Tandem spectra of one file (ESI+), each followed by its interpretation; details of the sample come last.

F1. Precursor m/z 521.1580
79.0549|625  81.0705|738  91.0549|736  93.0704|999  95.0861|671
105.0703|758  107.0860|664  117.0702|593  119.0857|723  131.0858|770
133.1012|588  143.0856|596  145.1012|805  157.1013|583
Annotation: Low-mass fragments fit 157.1013 C12H13+, 145.1012 C11H13+, 143.0856 C11H11+, 133.1012 C10H13+, 131.0858 C10H11+, 119.0857 C9H11+, 117.0702 C9H9+, 107.0860 C8H11+, 105.0703 C8H9+, 95.0861 C7H11+, 93.0704 C7H9+, 91.0549 C7H7+, 81.0705 C6H9+, 79.0549 C6H7+. Often a marker: 91.0549 (benzyl or tropylium); isomers are possible. Formula candidates: C24H29N2O9S+ 0.20; C32H25O7+ 0.13. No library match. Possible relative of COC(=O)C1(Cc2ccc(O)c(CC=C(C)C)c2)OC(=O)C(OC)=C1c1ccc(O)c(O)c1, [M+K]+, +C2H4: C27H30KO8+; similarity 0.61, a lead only. RT = 572 s

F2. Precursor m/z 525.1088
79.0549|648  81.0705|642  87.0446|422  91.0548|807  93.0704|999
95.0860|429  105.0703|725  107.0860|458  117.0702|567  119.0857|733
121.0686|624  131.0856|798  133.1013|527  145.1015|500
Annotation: Low-mass fragments fit 145.1015 C11H13+, 133.1013 C10H13+, 131.0856 C10H11+, 119.0857 C9H11+, 117.0702 C9H9+, 107.0860 C8H11+, 105.0703 C8H9+, 95.0860 C7H11+, 93.0704 C7H9+, 91.0548 C7H7+, 87.0446 C4H7O2+, 81.0705 C6H9+, 79.0549 C6H7+. Often a marker: 91.0548 (benzyl or tropylium); isomers are possible. No confident formula. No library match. RT = 573 s

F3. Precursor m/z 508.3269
81.0705|88(C6H9+)  93.0704|76(C7H9+)  95.0495|77(C6H7O+)  104.1074|999(C5H14NO+)  105.0702|97(C8H9+)
107.0858|95(C8H11+)  119.0856|99(C9H11+)  132.1021|187(C6H14NO2+)  133.1016|74(C10H13+)  145.1010|79(C11H13+)
434.2705|74  470.2461|344  472.2444|399  508.3266|683(C28H46NO7+ (precursor))
Annotation: Tentative composition C28H46NO7+. This scan alone may not settle the call. (p = 0.74). RT = 574 s

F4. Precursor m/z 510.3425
81.0705|33  86.0971|46(C5H12N+)  93.0704|33  95.0498|30  95.0862|29
104.1074|999(C5H14NO+)  107.0859|32  109.0652|32  119.0858|31  132.1020|220(C6H14NO2+)
133.1011|29  178.1075|64(C7H16NO4+)  412.2169|33  510.3435|744(C28H48NO7+ (precursor))
Annotation: [M+H]+ of C28H47NO7; probably LDGCC 18:4, CCC=CCC=CCC=CCC=CCCCCC(=O)OCC(O)COC(OCC[N+](C)(C)C)C(=O)[O-] or a near isomer. (p = 0.74). RT = 575 s

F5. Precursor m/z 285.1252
105.0702|52(C8H9+)  119.0858|57(C9H11+)  129.0700|68(C10H9+)  131.0858|50(C10H11+)  143.0856|73(C11H11+)
147.1168|69(C11H15+)  171.1168|333(C13H15+)  175.1118|105(C12H15O+)  189.1275|166(C13H17O+ loss of C2H5ClO2)  199.1116|53(C14H15O+ loss of CH7ClO2)
207.0939|58(C13H16Cl+ loss of C2H6O3)  217.1224|252(C14H17O2+ loss of CH5ClO)  225.1045|481(C13H18ClO+ loss of C2H4O2)  253.0991|999(C14H18ClO2+ loss of CH4O)
Annotation: Tentative composition C15H22ClO3+. (p = 0.64). RT = 577 s

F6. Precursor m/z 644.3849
81.0705|110(C6H9+)  85.0290|93(C4H5O2+)  85.1018|55(C6H13+)  91.0397|75(C3H7O3+)  95.0861|142(C7H11+)
97.0290|54(C5H5O2+)  109.1016|84(C8H13+)  127.0393|78(C6H7O3+)  145.0498|64(C6H9O4+)  163.0605|58(C6H11O5+)
167.1072|50(C10H15O2+)  211.2059|165(C14H27O+)  285.2424|999(C17H33O3+)  303.2529|242(C17H35O4+)
Annotation: Tentative composition C29H58NO14+. RT = 577 s

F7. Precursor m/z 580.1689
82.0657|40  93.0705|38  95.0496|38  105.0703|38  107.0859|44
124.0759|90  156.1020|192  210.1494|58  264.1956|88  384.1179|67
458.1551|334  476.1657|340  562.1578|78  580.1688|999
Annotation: Low-mass fragments fit 124.0759 C7H10NO+, 107.0859 C8H11+, 105.0703 C8H9+, 95.0496 C6H7O+, 93.0705 C7H9+, 82.0657 C5H8N+. No confident formula. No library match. RT = 578 s

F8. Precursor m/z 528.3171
81.0705|440(C6H9+)  93.0705|542(C7H9+)  95.0861|413(C7H11+)  105.0703|548(C8H9+)  107.0859|454(C8H11+)
119.0858|576(C9H11+)  131.0857|619(C10H11+)  133.1013|601(C10H13+)  145.1013|599(C11H13+)  159.1168|495(C12H15+)
173.1325|555(C13H17+)  215.1796|999(C16H23+)  239.1796|527(C18H23+)  257.1898|403(C18H25O+)
Annotation: Tentative composition C27H46NO9+. (p = 0.60). RT = 579 s

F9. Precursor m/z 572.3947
81.0706|120(C6H9+)  91.0545|90(C7H7+)  93.0705|127(C7H9+)  95.0496|113(C6H7O+)  105.0702|116(C8H9+)
107.0858|96(C8H11+)  109.0656|108(C7H9O+)  119.0859|117(C9H11+)  121.1014|90(C9H13+)  123.0807|94(C8H11O+)
128.0705|100(C6H10NO2+)  131.0861|108(C10H11+)  135.0807|95(C9H11O+)  572.3959|999(C34H54NO6+ (precursor))
Annotation: Tentative composition C34H54NO6+. (p = 0.85). RT = 580 s

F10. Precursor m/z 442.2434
93.0706|516(C7H9+)  133.1015|531(C10H13+)  217.1224|514(C14H17O2+)  241.1226|575(C16H17O2+)  269.1177|514
273.1489|543  283.1332|667  301.1438|906  315.1595|749(C19H23O4+)  333.1701|868(C19H25O5+)
343.1540|532(C20H23O5+ loss of C2H13NO3)  361.1639|999  375.1788|589  393.1914|904(C21H29O7+ loss of CH7NO)
Annotation: Ion formula C22H36NO8+; adduct and structure open. (p = 0.99). RT = 581 s

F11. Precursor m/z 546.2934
81.0705|88(C6H9+)  83.0861|37  85.1018|83(C6H13+)  95.0860|168(C7H11+)  97.1016|59(C7H13+)
109.1015|102(C8H13+)  111.1171|50(C8H15+)  123.1170|66(C9H15+)  137.1325|37  191.0009|24
211.2056|242(C14H27O+)  229.2161|59(C14H29O2+)  285.2423|999(C17H33O3+)  303.2528|119(C17H35O4+)
Annotation: A weak lead: SQMG 14:0, C23H44O11S, [M+NH4]+. (p = 0.67). RT = 582 s

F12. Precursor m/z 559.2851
79.0547|196(C6H7+)  81.0704|254(C6H9+)  91.0548|225(C7H7+)  93.0704|333(C7H9+)  95.0498|226(C6H7O+)
95.0860|229(C7H11+)  105.0703|277(C8H9+)  107.0862|228(C8H11+)  109.0650|190(C7H9O+)  119.0859|262(C9H11+)
131.0858|180(C10H11+)  133.1012|198(C10H13+)  139.0155|999(C3H8O4P+)  201.0348|423
Annotation: Tentative composition C28H48O7PS+. (p = 0.85). RT = 583 s

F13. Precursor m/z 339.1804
83.0498|329(C5H7O+)  105.0703|999(C8H9+)  115.0756|293(C6H11O2+)  151.0755|443(C9H11O2+)  159.1169|313(C12H15+)
163.0755|642(C10H11O2+)  173.0963|366(C12H13O+)  187.1119|723(C13H15O+)  205.1223|353(C13H17O2+)  215.1068|625
233.1170|454(C14H17O3+)  247.1327|660(C15H19O3+ loss of C3H8O3)  275.1280|782(C16H19O4+ loss of C2H8O2)  307.1554|411(C17H23O5+ loss of CH4O)
Annotation: Likely formula C18H26O6 ([M+H]+, ion C18H27O6+). (p = 0.87). RT = 586 s

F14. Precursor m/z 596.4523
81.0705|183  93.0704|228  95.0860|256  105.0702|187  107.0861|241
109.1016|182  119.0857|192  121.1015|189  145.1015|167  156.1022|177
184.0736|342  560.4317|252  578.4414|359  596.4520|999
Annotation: Mass differences fit 2 H2O to 560.4317. Low-mass fragments fit 156.1022 C8H14NO2+, 145.1015 C11H13+, 121.1015 C9H13+, 119.0857 C9H11+, 109.1016 C8H13+, 107.0861 C8H11+, 105.0702 C8H9+, 95.0860 C7H11+, 93.0704 C7H9+, 81.0705 C6H9+. No confident formula. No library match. RT = 587 s

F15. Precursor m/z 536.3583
86.0970|40(C5H12N+)  104.1074|999(C5H14NO+)  132.1021|220(C6H14NO2+)  178.1075|61(C7H16NO4+)  536.3585|676(C30H50NO7+ (precursor))
Annotation: Tentative composition C30H50NO7+. This scan alone may not settle the call. (p = 0.79). RT = 588 s

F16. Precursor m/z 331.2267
105.0701|550(C8H9+)  119.0857|550(C9H11+)  131.0857|556(C10H11+)  143.0853|525(C11H11+)  157.1013|667(C12H13+)
171.1167|557(C13H15+)  183.1170|568(C14H15+)  197.1326|584(C15H17+)  211.1119|581  225.1279|595
271.1335|712  271.1696|999(C18H23O2+ loss of C3H8O)  299.1646|759  313.1801|842
Annotation: Likely formula C21H30O3 ([M+H]+, ion C21H31O3+). (p = 0.73). RT = 588 s

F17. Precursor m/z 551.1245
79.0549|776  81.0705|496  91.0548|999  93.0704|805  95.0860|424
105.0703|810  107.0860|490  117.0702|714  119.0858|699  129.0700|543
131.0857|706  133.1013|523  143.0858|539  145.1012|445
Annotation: Formula candidates: C21H27O17+ 0.89. If C21H27O17+: peaks explained: 145.1012 C11H13+, 143.0858 C11H11+, 133.1013 C10H13+, 131.0857 C10H11+, 129.0700 C10H9+, 119.0858 C9H11+, 117.0702 C9H9+, 107.0860 C8H11+, 105.0703 C8H9+, 95.0860 C7H11+, 93.0704 C7H9+, 91.0548 C7H7+, 81.0705 C6H9+, 79.0549 C6H7+. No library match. RT = 590 s

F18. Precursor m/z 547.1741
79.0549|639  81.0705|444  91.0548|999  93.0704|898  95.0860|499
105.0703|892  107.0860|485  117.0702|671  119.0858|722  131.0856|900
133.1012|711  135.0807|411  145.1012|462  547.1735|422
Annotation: Formula candidates: C34H27O7+ 0.51. Top candidate: [M+H]+ of C34H26O7. If C34H27O7+: main product ions: 145.1012 C11H13+, 135.0807 C9H11O+, 133.1012 C10H13+, 131.0856 C10H11+, 119.0858 C9H11+, 117.0702 C9H9+, 107.0860 C8H11+, 105.0703 C8H9+, 95.0860 C7H11+, 93.0704 C7H9+, 91.0548 C7H7+, 81.0705 C6H9+, 79.0549 C6H7+. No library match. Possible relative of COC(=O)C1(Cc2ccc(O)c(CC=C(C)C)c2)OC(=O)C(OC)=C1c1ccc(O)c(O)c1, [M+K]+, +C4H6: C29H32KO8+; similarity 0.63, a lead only. RT = 590 s

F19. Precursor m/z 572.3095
81.0705|352(C6H9+)  83.0861|208(C6H11+)  91.0547|410(C7H7+)  93.0703|203(C7H9+)  95.0861|333(C7H11+)
107.0858|229(C8H11+)  121.1014|438(C9H13+)  123.1170|193(C9H15+)  135.1169|379(C10H15+)  219.2107|579(C16H27+)
237.2212|871(C16H29O+)  255.2320|196(C16H31O2+)  311.2578|999(C19H35O3+)  329.2683|207
Annotation: Probably SQMG 16:1, C25H46O11S, as [M+NH4]+. (p = 0.76). RT = 591 s

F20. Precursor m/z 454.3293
86.0971|102(C5H12N+)  104.1074|999(C5H14NO+)  107.0859|63(C8H11+)  123.0807|56(C8H11O+)  125.0001|58(C2H6O4P+)
145.1013|67(C11H13+)  184.0734|150(C5H15NO4P+)  285.1490|57  299.1647|59  313.1436|71
327.1594|72  345.1707|82  373.1614|57  405.1877|101
Annotation: A weak lead: LPC O-14:0, C22H48NO6P, [M+H]+. (p = 0.68). RT = 591 s

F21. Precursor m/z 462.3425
86.0970|36  104.1074|999(C5H14NO+)  132.1020|205(C6H14NO2+)  462.3427|939(C24H48NO7+ (precursor))
Annotation: Tentatively LDGCC 14:0, CCCCCCCCCCCCCC(=O)OCC(O)COC(OCC[N+](C)(C)C)C(=O)[O-] or a related isomer (C24H47NO7, [M+H]+). (p = 0.63). RT = 591 s.
Ranked candidates for C24H47NO7 [M+H]+: LDGCC 14:0, CCCCCCCCCCCCCC(=O)OCC(O)COC(OCC[N+](C)(C)C)C(=O)[O-] 0.63; something else 0.37

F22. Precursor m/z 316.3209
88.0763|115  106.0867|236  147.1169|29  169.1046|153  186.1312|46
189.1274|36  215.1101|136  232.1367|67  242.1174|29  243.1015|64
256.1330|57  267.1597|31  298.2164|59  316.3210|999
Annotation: Tentative composition C19H42NO2+. RT = 592 s

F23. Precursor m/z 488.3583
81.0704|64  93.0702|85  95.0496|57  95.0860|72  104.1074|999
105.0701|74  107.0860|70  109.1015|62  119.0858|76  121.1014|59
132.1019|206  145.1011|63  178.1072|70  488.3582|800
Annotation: Formula candidates: C26H50NO7+ 0.80. If C26H50NO7+: fragments: 178.1072 C7H16NO4+, 145.1011 C11H13+, 132.1019 C6H14NO2+, 121.1014 C9H13+, 119.0858 C9H11+, 109.1015 C8H13+, 107.0860 C8H11+, 105.0701 C8H9+, 104.1074 C5H14NO+, 95.0860 C7H11+, 95.0496 C6H7O+, 93.0702 C7H9+, 81.0704 C6H9+. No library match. RT = 593 s

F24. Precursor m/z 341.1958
85.0290|59(C4H5O2+)  113.0236|76(C5H5O3+)  145.0495|52(C6H9O4+)  197.1535|133(C12H21O2+)  207.1016|999(C12H15O3+)
223.1117|75(C16H15O+)  235.0960|401  249.1269|50  252.1145|114  253.1018|61
254.1299|117(C17H18O2+•)  267.1372|325  309.1480|140  326.1512|127
Annotation: Likely formula C18H28O6 ([M+H]+, ion C18H29O6+). This scan alone may not settle the call. (p = 0.80). RT = 594 s

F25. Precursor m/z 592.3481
79.0551|101(C6H7+)  81.0706|101(C6H9+)  91.0549|124(C7H7+)  93.0704|104(C7H9+)  95.0860|131(C7H11+)
102.0555|116(C4H8NO2+)  105.0702|126(C8H9+)  116.0710|120(C5H10NO2+)  130.0500|552(C5H8NO3+)  134.0814|356(C5H12NO3+)
135.0807|109(C9H11O+)  144.0656|999(C6H10NO3+)  190.0712|801(C7H12NO5+)  592.3492|333(C32H50NO9+ (precursor))
Annotation: Tentative composition C32H50NO9+. This scan alone may not settle the call. (p = 0.74). RT = 597 s

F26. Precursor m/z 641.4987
79.0549|451(C6H7+)  81.0705|861(C6H9+)  93.0703|612(C7H9+)  95.0860|981(C7H11+)  105.0703|791(C8H9+)
107.0859|635(C8H11+)  109.1015|650(C8H13+)  119.0857|478(C9H11+)  121.1014|999(C9H13+)  133.1012|544(C10H13+)
135.1170|741(C10H15+)  145.1012|502(C11H13+)  147.1170|525(C11H15+)  149.1324|456(C11H17+)
Annotation: Likely formula C37H68O8 ([M+H]+, ion C37H69O8+). (p = 0.89). RT = 600 s

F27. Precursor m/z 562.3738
81.0704|26  86.0970|41(C5H12N+)  93.0704|34  95.0861|28  104.1074|999(C5H14NO+)
105.0703|26  107.0859|32  119.0856|31  131.0858|26  132.1020|229(C6H14NO2+)
133.1014|26  157.1010|25  178.1077|61(C7H16NO4+)  562.3745|684(C32H52NO7+ (precursor))
Annotation: Tentatively LDGCC 22:6, CCC=CCC=CCC=CCC=CCC=CCC=CCCC(=O)OCC(O)COC(OCC[N+](C)(C)C)C(=O)[O-] or a related isomer (C32H51NO7, [M+H]+). (p = 0.65). RT = 601 s.
Ranked candidates for C32H51NO7 [M+H]+: LDGCC 22:6, CCC=CCC=CCC=CCC=CCC=CCC=CCCC(=O)OCC(O)COC(OCC[N+](C)(C)C)C(=O)[O-] 0.65; CCC=CCC=CCC=CCC=CCC=CCC=CCCC(=O)OC(CO)COC(OCC[N+](C)(C)C)C(=O)[O-] (in silico) 0.03; something else 0.32

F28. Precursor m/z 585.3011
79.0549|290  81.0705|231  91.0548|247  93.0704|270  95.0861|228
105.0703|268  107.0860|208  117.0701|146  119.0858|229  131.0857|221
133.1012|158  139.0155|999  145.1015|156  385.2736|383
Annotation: Low-mass fragments fit 145.1015 C11H13+, 133.1012 C10H13+, 131.0857 C10H11+, 119.0858 C9H11+, 117.0701 C9H9+, 107.0860 C8H11+, 105.0703 C8H9+, 95.0861 C7H11+, 93.0704 C7H9+, 91.0548 C7H7+, 81.0705 C6H9+, 79.0549 C6H7+. Often a marker: 91.0548 (benzyl or tropylium); isomers are possible. Formula candidates: C26H50O12P+ 0.29; C31H46NaO9+ 0.14. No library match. RT = 601 s

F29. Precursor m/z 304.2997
91.0547|496(C7H7+)  212.2371|275(C14H30N+ loss of C7H8)  304.2997|999(C21H38N+ (precursor))
Annotation: [M]+ of C21H38N: Benzododecinium, CCCCCCCCCCCC[N+](C)(C)Cc1ccccc1, or an isomer much like it. Class: Benzene and substituted derivatives. (p = 0.97). RT = 601 s.
Ranked candidates for C21H38N [M]+: Benzododecinium, CCCCCCCCCCCC[N+](C)(C)Cc1ccccc1 0.97; something else 0.03

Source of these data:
Source given for the study: environmental samples
MS platform: Q Exactive
Material: seawater dissolved organic matter
Extract: solid-phase extraction, PPL cartridge
Setting: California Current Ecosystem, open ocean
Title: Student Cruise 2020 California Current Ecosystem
